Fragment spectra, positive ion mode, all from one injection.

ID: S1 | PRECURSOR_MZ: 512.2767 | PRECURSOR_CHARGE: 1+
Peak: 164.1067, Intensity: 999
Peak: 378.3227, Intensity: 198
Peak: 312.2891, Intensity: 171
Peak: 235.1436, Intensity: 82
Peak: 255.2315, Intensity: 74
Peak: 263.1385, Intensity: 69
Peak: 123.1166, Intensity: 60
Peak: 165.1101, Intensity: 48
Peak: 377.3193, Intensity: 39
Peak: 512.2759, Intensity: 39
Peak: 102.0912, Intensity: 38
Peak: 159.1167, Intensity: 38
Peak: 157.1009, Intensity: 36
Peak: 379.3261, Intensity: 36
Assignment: Tentative composition C27H43ClNO6+. This scan alone may not settle the call. (p = 0.78). Eluted at 410 s.
Fragment ions: 512.2759 C27H43ClNO6+ precursor | 312.2891 C19H38NO2+ | 255.2315 C16H31O2+ | 164.1067 C10H14NO+ | 123.1166 C9H15+

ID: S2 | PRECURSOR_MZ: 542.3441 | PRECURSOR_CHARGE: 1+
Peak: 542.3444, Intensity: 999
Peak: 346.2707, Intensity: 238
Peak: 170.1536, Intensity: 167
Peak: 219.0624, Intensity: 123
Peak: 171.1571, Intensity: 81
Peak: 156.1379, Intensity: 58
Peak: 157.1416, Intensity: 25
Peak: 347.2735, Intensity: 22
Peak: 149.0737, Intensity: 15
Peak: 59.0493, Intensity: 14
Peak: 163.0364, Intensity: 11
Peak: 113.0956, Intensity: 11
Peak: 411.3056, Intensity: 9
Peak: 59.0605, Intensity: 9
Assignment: Fragments with one fitting formula: 170.1536 C10H20NO+, 156.1379 C9H18NO+, 59.0493 C3H7O+. No formula scored well. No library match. Eluted at 468 s.

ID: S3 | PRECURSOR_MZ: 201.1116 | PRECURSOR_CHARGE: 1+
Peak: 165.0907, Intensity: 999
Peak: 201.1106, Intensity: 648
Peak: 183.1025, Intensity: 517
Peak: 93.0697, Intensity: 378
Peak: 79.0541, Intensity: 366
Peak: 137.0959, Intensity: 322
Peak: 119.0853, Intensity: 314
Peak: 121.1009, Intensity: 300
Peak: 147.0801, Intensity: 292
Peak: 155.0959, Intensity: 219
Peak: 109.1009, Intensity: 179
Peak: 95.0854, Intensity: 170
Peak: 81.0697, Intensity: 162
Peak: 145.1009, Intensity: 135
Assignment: Ion C10H17O4+, likely [M+H]+ of C10H16O4; structure open. (p = 0.90). Eluted at 470 s.
Fragment ions: 201.1106 C10H17O4+ precursor | 165.0907 C10H13O2+ | 147.0801 C10H11O+ | 137.0959 C9H13O+ | 119.0853 C9H11+ | 109.1009 C8H13+ | 95.0854 C7H11+ | 93.0697 C7H9+ | 81.0697 C6H9+ | 79.0541 C6H7+

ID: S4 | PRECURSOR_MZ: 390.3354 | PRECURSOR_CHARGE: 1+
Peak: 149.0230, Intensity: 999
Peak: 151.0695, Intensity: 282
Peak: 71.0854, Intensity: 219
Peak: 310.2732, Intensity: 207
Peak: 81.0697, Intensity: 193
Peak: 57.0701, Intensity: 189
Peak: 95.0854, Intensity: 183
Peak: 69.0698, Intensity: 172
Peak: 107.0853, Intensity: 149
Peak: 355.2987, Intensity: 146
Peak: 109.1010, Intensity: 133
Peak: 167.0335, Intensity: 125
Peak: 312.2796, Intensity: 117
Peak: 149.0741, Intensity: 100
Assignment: Tentative composition C25H44NO2+. This scan alone may not settle the call. (p = 0.76). Eluted at 485 s.
Fragment ions: 355.2987 C25H39O+ | 312.2796 C23H36+• | 310.2732 C19H36NO2+ | 109.1010 C8H13+ | 107.0853 C8H11+ | 95.0854 C7H11+ | 81.0697 C6H9+ | 71.0854 C5H11+ | 69.0698 C5H9+ | 57.0701 C4H9+

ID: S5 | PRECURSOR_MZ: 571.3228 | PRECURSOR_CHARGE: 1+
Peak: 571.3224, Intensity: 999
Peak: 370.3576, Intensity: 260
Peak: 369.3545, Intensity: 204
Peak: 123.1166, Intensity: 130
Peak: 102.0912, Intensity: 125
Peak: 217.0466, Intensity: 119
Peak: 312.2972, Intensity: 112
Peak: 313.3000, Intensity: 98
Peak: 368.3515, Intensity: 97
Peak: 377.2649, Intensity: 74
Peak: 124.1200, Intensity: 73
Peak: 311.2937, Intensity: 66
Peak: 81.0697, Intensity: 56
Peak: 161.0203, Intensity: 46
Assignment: Ion C31H48NaO8+, likely [M+Na]+ of C31H48O8; structure open. Eluted at 495 s.

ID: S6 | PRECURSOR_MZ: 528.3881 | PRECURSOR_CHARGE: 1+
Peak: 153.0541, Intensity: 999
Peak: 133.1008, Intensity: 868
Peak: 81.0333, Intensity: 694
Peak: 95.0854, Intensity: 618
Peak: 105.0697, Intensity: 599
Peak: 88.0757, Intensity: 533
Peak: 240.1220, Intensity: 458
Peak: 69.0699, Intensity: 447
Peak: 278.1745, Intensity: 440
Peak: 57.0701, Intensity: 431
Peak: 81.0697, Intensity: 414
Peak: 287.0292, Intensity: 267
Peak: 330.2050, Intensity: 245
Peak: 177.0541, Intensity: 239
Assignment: Tentative composition C29H54NO7+. (p = 0.57). Eluted at 510 s.
Fragment ions: 278.1745 C16H24NO3+ | 240.1220 C12H18NO4+ | 177.0541 C10H9O3+ | 153.0541 C8H9O3+ | 133.1008 C10H13+ | 105.0697 C8H9+ | 95.0854 C7H11+ | 88.0757 C4H10NO+ | 81.0697 C6H9+ | 81.0333 C5H5O+ | 69.0699 C5H9+ | 57.0701 C4H9+

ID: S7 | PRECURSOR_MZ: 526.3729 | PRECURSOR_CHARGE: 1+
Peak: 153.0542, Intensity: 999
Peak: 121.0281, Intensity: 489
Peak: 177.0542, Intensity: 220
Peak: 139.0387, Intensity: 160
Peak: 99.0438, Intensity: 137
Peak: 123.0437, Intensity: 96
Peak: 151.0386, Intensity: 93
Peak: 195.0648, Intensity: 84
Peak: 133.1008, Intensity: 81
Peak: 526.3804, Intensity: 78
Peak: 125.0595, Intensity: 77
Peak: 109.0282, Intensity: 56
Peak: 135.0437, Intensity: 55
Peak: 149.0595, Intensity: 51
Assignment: Ion C29H52NO7+, likely [M+NH4]+ of C29H48O7; structure open. (p = 0.81). Eluted at 515 s.
Fragment ions: 195.0648 C10H11O4+ | 177.0542 C10H9O3+ | 153.0542 C8H9O3+ | 151.0386 C8H7O3+ | 149.0595 C9H9O2+ | 139.0387 C7H7O3+ | 135.0437 C8H7O2+ | 133.1008 C10H13+ | 125.0595 C7H9O2+ | 123.0437 C7H7O2+ | 121.0281 C7H5O2+ | 109.0282 C6H5O2+ | 99.0438 C5H7O2+

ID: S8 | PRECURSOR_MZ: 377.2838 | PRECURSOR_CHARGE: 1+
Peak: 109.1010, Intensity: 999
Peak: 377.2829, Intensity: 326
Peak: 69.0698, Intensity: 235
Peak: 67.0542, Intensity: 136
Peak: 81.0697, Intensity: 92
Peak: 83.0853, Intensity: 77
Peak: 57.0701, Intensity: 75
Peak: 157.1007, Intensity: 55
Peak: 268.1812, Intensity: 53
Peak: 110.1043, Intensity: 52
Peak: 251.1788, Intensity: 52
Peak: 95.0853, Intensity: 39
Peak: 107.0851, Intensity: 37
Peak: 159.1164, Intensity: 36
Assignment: Tentative composition C27H37O+. (p = 0.76). Eluted at 544 s.
Fragment ions: 377.2829 C27H37O+ precursor | 251.1788 C19H23+ | 157.1007 C12H13+ | 109.1010 C8H13+ | 83.0853 C6H11+ | 81.0697 C6H9+ | 69.0698 C5H9+ | 67.0542 C5H7+ | 57.0701 C4H9+

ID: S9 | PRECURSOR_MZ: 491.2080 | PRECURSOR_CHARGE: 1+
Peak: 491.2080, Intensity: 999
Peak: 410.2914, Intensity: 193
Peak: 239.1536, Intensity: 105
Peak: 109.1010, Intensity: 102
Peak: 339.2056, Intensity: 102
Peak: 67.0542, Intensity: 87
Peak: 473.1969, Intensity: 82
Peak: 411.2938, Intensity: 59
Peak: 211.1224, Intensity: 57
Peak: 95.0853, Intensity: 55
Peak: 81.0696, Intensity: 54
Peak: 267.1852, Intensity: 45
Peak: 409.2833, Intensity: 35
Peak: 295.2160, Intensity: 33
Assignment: Mass differences fit H2O to 473.1969. Fragments with one fitting formula: 109.1010 C8H13+, 95.0853 C7H11+, 81.0696 C6H9+, 67.0542 C5H7+. No formula scored well. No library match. Eluted at 553 s.

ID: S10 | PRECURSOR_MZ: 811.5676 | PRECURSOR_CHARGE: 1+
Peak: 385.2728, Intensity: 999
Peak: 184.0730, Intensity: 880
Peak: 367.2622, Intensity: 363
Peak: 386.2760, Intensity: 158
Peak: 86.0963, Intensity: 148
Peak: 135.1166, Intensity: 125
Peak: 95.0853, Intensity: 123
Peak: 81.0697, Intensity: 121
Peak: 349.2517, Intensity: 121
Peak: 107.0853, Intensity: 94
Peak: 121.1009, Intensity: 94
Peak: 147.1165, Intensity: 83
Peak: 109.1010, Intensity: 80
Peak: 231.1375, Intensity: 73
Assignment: Fragments with one fitting formula: 147.1165 C11H15+, 135.1166 C10H15+, 109.1010 C8H13+, 107.0853 C8H11+, 95.0853 C7H11+, 86.0963 C5H12N+, 81.0697 C6H9+. No formula scored well. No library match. Eluted at 557 s.

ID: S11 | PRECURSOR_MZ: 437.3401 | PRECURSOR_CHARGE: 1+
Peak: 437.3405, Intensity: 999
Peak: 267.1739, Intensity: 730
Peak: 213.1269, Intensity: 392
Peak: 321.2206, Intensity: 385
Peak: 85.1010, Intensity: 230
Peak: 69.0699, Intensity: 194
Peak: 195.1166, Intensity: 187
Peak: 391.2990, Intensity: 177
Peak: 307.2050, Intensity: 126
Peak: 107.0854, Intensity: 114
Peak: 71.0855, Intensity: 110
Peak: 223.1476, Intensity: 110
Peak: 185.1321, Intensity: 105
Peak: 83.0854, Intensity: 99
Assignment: Tentative composition C30H45O2+. (p = 0.83). Eluted at 568 s.
Fragment ions: 437.3405 C30H45O2+ precursor | 391.2990 C28H39O+ | 321.2206 C23H29O+ | 307.2050 C22H27O+ | 267.1739 C19H23O+ | 223.1476 C17H19+ | 213.1269 C15H17O+ | 195.1166 C15H15+ | 185.1321 C14H17+ | 107.0854 C8H11+ | 85.1010 C6H13+ | 83.0854 C6H11+ | 71.0855 C5H11+ | 69.0699 C5H9+

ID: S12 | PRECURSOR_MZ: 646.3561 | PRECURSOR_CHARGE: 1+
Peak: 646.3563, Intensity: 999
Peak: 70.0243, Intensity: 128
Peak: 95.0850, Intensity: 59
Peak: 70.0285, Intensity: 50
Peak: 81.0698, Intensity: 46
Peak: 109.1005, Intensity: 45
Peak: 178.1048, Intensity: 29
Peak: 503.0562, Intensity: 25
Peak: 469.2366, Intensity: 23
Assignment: Ion C31H53KN5O7+, likely [M+K]+ of C31H53N5O7; structure open. Another ion of the same compound would help confirm this. (p = 0.76). Eluted at 629 s.
Fragment ions: 646.3563 C31H53KN5O7+ precursor | 469.2366 C29H36KNO2+• | 109.1005 C8H13+ | 95.0850 C7H11+ | 81.0698 C6H9+ | 70.0285 C3H4NO+

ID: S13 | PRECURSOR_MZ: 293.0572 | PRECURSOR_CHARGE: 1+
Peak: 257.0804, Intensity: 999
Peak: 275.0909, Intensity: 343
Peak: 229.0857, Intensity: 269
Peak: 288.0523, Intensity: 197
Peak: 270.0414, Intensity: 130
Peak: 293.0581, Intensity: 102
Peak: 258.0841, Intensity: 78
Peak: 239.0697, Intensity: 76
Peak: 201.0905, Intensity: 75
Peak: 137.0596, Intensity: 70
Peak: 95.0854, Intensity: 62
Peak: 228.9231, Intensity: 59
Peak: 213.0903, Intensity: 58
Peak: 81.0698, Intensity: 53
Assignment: Mass differences fit HCl to 257.0804. Fragments with one fitting formula: 137.0596 C8H9O2+, 95.0854 C7H11+, 81.0698 C6H9+. No formula scored well. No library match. Eluted at 747 s.

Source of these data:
Organism: Alternaria
Mass spectrometer: Q Exactive
Material: fungal culture extract
Time: 3 weeks
Method: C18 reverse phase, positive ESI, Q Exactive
Extract: ethyl acetate
Title: Chemical and Genetic Fungal Diversity
